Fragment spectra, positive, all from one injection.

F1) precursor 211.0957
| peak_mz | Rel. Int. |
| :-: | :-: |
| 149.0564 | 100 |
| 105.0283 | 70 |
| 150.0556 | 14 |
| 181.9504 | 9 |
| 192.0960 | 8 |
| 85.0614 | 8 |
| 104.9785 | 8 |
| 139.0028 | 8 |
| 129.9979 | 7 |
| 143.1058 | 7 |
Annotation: Composition C11H15O4+; not identified further. A better scan would help confirm this. Some main peaks are unassigned, so the spectrum may be mixed. Observed at 0.2 min.

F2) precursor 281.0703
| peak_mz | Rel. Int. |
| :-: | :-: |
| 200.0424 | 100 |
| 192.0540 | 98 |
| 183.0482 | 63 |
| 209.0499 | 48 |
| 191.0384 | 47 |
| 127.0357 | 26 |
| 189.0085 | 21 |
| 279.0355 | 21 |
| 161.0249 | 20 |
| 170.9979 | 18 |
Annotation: Likely calcium adduct ion: CaC12H17O5+. Observed at 0.2 min.

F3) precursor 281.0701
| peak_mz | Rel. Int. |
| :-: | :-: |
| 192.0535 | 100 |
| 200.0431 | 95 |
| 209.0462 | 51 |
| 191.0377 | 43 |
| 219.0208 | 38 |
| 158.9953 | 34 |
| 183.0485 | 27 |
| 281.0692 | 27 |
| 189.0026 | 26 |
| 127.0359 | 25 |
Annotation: Likely calcium adduct ion: CaC12H17O5+. Observed at 0.3 min.

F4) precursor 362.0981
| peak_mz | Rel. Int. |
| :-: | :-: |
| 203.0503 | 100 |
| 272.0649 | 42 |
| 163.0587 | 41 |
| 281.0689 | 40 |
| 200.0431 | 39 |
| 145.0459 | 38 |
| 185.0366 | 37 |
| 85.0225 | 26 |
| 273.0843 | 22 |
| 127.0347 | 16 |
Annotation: Losses from the precursor: C6H10O5 to 200.0431. Tentative formulas, best first: C16H16N3O7+ (score 0.54, explains 91%). The first would be C16H15N3O7 as [M+H]+. If C16H16N3O7+: assigned ions: 273.0843 C14H13N2O4+, 272.0649 C13H10N3O4+, 200.0431 C10H6N3O2+, 163.0587 C6H11O5+. Observed at 0.3 min.

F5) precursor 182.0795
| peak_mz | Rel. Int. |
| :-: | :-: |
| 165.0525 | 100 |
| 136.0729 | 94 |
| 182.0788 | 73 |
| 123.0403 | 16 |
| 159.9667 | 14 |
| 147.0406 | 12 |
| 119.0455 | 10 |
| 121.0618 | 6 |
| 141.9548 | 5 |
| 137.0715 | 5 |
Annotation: Composition C9H12NO3+; not identified further. A better scan would help confirm this. Observed at 0.3 min.

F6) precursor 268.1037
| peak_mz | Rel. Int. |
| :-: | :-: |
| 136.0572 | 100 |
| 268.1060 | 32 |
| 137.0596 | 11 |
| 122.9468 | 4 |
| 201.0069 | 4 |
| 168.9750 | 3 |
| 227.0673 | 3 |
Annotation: [M+H]+ of C10H13N5O4; a weak lead is Adenosine, Nc1ncnc2c1ncn2C1OC(CO)C(O)C1O or something close to it. A better scan would help confirm this. Observed at 0.4 min.
Ranked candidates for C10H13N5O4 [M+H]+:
- 0.30 Adenosine, Nc1ncnc2c1ncn2C1OC(CO)C(O)C1O
- 0.70 none of these

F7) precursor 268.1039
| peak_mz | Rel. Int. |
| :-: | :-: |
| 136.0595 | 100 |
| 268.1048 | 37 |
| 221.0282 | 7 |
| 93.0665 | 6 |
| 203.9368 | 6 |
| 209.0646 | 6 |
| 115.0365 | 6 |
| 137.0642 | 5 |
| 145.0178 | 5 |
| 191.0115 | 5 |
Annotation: C10H14N5O4+; most likely C10H13N5O4 as [M+H]+. No structure assigned. Observed at 0.4 min.
Ranked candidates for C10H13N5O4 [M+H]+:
- 0.24 Adenosine, Nc1ncnc2c1ncn2C1OC(CO)C(O)C1O
- 0.03 2-(6-aminopurin-9-yl)-5-methoxyoxolane-3,4-diol, COC1OC(n2cnc3c(N)ncnc32)C(O)C1O
- 0.73 none of these
Peaks:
- 93.0665 = C2H9N2O2+
- 209.0646 = C8H9N4O3+
- 268.1048 = C10H14N5O4+ (precursor)

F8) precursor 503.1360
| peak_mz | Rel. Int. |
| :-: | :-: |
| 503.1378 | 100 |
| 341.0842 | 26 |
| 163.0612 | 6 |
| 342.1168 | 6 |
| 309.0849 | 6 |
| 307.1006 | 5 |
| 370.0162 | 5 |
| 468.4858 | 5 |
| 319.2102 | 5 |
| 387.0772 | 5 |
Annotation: Losses from the precursor: C6H10O5 to 341.0842. Observed at 0.5 min.

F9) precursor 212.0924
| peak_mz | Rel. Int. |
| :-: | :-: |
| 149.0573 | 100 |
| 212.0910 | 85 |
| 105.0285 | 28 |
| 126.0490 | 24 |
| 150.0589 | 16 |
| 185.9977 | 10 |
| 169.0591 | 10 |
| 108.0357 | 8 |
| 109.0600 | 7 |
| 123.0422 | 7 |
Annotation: Ion formula probably C10H14NO4+. Some main peaks are unassigned, so the spectrum may be mixed. Observed at 0.5 min.

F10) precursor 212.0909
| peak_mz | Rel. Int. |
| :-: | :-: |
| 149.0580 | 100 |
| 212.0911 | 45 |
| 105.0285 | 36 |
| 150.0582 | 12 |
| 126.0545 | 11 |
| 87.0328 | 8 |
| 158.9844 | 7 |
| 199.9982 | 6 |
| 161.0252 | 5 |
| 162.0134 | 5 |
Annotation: Ion formula probably C10H14NO4+. Observed at 0.6 min.
Ranked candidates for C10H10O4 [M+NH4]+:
- 0.15 2-formyloxyethyl benzoate, O=COCCOC(=O)c1ccccc1 (in silico)
- 0.85 none of these
Peaks:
- 149.0580 = C9H9O2+
- 212.0911 = C10H14NO4+ (precursor)

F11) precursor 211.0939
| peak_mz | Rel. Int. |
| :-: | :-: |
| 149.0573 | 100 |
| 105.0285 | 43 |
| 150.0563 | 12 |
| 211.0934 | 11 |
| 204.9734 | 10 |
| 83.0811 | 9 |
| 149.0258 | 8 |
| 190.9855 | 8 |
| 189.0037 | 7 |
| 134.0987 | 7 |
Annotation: Ion formula probably C11H15O4+. A better scan would help confirm this. Some main peaks are unassigned, so the spectrum may be mixed. Observed at 0.8 min.

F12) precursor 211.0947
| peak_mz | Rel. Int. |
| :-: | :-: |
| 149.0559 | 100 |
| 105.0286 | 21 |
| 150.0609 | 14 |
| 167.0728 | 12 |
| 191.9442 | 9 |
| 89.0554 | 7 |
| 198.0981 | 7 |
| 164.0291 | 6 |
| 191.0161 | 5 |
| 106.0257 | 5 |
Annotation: Composition C11H15O4+; not identified further. A better scan would help confirm this. Some main peaks are unassigned, so the spectrum may be mixed. Observed at 0.8 min.

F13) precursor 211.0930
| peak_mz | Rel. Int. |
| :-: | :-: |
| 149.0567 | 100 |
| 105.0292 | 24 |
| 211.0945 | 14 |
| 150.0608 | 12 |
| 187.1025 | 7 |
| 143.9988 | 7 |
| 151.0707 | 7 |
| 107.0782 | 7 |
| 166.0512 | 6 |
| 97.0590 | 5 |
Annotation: Ion formula probably C9H16NaO4+. A better scan would help confirm this. Observed at 0.9 min.
Peaks:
- 105.0292 = C5H6NaO+
- 149.0567 = C7H10NaO2+
- 151.0707 = C7H12NaO2+
- 211.0945 = C9H16NaO4+ (precursor)

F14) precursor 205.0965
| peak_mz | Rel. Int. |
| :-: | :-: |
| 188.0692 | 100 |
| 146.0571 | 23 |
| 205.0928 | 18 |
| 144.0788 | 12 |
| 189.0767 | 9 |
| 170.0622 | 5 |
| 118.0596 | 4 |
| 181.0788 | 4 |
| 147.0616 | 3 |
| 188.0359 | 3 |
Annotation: [M+H]+ of C11H12N2O2, probably Tryptophan, NC(Cc1c[nH]c2ccccc12)C(=O)O. Class: Indoles and derivatives. A better scan would help confirm this. Observed at 1.4 min.
Ranked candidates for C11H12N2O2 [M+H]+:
- 0.87 Tryptophan, NC(Cc1c[nH]c2ccccc12)C(=O)O
- 0.13 none of these
Peaks:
- 144.0788 = C10H10N+
- 188.0692 = C11H10NO2+

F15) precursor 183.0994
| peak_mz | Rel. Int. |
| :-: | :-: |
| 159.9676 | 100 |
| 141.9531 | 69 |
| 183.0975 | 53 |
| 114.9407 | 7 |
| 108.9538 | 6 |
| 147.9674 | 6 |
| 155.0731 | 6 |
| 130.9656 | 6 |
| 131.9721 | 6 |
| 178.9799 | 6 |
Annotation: Reads as inorganic or metal-containing ion. A better scan would help confirm this. Observed at 1.4 min.

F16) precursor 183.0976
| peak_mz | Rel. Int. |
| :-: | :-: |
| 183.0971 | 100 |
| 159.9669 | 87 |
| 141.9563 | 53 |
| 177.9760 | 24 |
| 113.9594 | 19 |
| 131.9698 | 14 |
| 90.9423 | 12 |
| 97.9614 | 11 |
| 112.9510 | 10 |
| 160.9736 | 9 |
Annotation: Reads as inorganic or metal-containing ion. Observed at 1.4 min.

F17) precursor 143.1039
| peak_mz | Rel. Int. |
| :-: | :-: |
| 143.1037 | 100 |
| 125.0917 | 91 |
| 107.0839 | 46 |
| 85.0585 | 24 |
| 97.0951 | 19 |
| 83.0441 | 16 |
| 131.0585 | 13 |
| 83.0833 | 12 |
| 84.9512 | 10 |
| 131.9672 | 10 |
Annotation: Ion formula probably C6H16NaO2+. This ion alone may not settle the call. Observed at 1.5 min.
Peaks:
- 125.0917 = C6H14NaO+
- 143.1037 = C6H16NaO2+ (precursor)

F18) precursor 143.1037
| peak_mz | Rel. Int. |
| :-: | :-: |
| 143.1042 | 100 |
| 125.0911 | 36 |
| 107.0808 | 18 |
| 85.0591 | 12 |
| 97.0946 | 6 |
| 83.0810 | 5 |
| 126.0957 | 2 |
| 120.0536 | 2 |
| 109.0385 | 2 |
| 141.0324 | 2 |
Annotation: Ion formula probably C6H16NaO2+. This ion alone may not settle the call. Observed at 1.5 min.

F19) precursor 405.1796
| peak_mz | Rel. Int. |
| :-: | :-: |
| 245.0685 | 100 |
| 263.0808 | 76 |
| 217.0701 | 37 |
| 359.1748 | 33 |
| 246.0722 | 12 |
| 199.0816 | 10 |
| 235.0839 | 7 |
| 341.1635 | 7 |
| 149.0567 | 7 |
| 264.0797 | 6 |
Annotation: Ion formula probably C24H25N2O4+. A better scan would help confirm this. Observed at 1.5 min.
Peaks:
- 149.0567 = C4H9N2O4+
- 235.0839 = C15H11N2O+
- 245.0685 = C16H9N2O+
- 263.0808 = C16H11N2O2+
- 341.1635 = C23H21N2O+
- 359.1748 = C23H23N2O2+

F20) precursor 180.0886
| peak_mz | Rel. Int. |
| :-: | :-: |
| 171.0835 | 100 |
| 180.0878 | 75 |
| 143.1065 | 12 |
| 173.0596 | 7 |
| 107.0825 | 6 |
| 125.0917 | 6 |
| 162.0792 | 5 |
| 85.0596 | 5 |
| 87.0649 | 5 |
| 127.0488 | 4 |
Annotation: Ion formula probably C6H14NO5+. Possibly formed in the source. Some main peaks are unassigned, so the spectrum may be mixed. Observed at 1.5 min.

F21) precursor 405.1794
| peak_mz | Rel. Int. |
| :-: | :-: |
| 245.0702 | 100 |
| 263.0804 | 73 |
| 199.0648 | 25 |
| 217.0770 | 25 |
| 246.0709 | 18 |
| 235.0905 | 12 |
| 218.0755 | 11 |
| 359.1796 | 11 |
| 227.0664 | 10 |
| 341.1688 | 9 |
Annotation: Ion formula probably C24H25N2O4+. A better scan would help confirm this. Observed at 1.5 min.
Peaks:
- 217.0770 = C15H9N2+
- 245.0702 = C16H9N2O+
- 263.0804 = C16H11N2O2+

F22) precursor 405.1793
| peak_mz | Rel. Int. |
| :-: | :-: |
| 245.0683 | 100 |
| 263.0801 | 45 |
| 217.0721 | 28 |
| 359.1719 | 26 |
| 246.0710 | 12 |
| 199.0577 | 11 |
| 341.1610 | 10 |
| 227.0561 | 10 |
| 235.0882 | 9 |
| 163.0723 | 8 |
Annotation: Ion formula probably C24H25N2O4+. A better scan would help confirm this. Observed at 1.6 min.
Peaks:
- 163.0723 = C5H11N2O4+
- 245.0683 = C16H9N2O+
- 263.0801 = C16H11N2O2+
- 359.1719 = C23H23N2O2+

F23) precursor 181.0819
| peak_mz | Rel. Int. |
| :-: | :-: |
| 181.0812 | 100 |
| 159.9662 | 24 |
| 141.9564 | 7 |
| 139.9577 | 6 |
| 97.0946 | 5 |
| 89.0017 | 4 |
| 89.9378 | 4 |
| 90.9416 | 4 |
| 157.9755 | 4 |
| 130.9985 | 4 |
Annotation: Reads as inorganic or metal-containing ion. A better scan would help confirm this. Observed at 1.7 min.

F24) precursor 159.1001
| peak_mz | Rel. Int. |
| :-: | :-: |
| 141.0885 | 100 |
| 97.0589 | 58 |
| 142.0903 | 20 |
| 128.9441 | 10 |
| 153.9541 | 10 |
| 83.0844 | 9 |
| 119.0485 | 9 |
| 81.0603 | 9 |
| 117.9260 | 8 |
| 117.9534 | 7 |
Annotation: Ion formula probably C8H15O3+. A better scan would help confirm this. Observed at 1.8 min.

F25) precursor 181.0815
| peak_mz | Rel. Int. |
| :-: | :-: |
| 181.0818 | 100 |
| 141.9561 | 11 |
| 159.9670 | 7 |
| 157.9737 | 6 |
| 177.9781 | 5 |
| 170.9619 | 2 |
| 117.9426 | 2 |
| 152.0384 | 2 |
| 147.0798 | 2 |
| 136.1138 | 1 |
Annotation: Reads as inorganic or metal-containing ion. A better scan would help confirm this. Observed at 1.8 min.

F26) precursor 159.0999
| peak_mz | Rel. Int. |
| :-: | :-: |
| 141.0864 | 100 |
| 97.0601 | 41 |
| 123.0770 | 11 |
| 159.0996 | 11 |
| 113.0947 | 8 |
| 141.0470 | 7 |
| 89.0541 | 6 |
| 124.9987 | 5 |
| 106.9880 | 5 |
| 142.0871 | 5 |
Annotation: Ion formula probably C8H15O3+. A better scan would help confirm this. Observed at 1.8 min.

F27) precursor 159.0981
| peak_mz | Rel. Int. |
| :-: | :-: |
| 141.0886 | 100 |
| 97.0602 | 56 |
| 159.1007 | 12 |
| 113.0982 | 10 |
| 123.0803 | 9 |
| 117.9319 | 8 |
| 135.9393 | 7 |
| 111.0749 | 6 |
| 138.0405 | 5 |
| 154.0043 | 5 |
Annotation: Ion formula probably C6H16NaO3+. This ion alone may not settle the call. Observed at 1.8 min.
Peaks:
- 141.0886 = C6H14NaO2+

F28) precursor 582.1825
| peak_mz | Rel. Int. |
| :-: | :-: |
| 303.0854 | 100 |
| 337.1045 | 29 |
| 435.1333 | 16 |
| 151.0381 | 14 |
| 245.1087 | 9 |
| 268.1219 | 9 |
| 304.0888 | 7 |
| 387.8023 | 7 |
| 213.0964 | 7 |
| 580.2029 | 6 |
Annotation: Ion formula probably C26H32NO14+. Observed at 2.1 min.
Peaks:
- 151.0381 = C8H7O3+
- 213.0964 = C7H17O7+
- 303.0854 = C16H15O6+
- 337.1045 = C20H17O5+

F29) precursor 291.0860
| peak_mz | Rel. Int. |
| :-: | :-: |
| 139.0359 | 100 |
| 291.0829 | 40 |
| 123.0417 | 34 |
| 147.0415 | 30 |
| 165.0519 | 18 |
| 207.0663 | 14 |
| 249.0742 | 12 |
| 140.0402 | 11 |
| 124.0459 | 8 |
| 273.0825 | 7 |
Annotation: Composition C15H15O6+; not identified further. A better scan would help confirm this. Some main peaks are unassigned, so the spectrum may be mixed. Observed at 2.1 min.

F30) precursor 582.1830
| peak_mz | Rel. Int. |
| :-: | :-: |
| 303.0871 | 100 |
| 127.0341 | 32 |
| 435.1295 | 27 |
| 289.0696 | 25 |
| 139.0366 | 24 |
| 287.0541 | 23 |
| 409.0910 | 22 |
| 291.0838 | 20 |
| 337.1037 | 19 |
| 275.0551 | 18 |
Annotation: Ion formula probably C26H32NO14+. A better scan would help confirm this. Observed at 2.1 min.
Peaks:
- 275.0551 = C14H11O6+
- 287.0541 = C15H11O6+
- 289.0696 = C15H13O6+
- 291.0838 = C15H15O6+
- 303.0871 = C16H15O6+
- 337.1037 = C20H17O5+

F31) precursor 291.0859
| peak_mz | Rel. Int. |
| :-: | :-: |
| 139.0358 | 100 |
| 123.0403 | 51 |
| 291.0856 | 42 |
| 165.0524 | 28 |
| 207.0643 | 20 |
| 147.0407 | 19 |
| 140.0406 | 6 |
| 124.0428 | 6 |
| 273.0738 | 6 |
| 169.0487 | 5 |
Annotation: Composition C15H15O6+; not identified further. A better scan would help confirm this. Some main peaks are unassigned, so the spectrum may be mixed. Observed at 2.1 min.

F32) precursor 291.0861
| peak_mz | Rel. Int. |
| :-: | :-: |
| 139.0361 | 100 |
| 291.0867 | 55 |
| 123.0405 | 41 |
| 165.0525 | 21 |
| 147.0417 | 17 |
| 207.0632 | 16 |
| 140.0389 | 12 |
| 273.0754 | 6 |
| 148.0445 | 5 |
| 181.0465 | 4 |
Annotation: Composition C15H15O6+; not identified further. A better scan would help confirm this. Some main peaks are unassigned, so the spectrum may be mixed. Observed at 2.1 min.

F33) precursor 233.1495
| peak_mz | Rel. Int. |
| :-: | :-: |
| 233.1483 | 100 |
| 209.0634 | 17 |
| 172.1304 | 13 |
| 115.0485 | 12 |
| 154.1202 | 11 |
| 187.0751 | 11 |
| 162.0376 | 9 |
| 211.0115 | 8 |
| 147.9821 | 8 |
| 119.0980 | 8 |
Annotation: Low-mass fragments fit 115.0485 C4H7N2O2+. Observed at 2.2 min.

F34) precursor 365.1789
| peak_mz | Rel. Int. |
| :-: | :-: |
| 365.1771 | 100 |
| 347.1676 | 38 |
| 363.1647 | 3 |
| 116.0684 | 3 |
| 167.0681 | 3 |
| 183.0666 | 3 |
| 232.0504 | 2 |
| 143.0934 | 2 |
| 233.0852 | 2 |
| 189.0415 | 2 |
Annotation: Losses from the precursor: H2O to 347.1676. Low-mass fragments fit 116.0684 C5H10NO2+. Observed at 2.2 min.

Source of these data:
Species: Homo sapiens
MS platform: maXis
This injection: material: skin; clinical group: healthy
Study: DrugMetabolism
Keywords: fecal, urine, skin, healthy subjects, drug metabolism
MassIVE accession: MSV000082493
